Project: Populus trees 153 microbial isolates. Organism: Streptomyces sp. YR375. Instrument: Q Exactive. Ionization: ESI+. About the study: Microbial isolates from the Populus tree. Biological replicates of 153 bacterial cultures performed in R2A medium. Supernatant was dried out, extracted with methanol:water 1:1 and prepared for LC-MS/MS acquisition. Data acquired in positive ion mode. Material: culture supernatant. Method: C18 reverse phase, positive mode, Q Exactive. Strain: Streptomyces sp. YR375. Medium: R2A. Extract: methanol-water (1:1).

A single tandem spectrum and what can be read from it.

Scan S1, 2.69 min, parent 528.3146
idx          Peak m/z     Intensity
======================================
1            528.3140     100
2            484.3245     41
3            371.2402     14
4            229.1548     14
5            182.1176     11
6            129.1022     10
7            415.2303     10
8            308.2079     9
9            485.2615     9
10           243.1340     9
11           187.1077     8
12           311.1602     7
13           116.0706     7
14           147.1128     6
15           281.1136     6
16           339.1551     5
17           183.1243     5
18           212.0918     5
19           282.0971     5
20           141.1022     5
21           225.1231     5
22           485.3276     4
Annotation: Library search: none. Formula: undetermined. Mass differences fit CO2 to 484.3245. Small ions: 147.1128 C6H15N2O2+, 141.1022 C7H13N2O+, 129.1022 C6H13N2O+, 116.0706 C5H10NO2+.
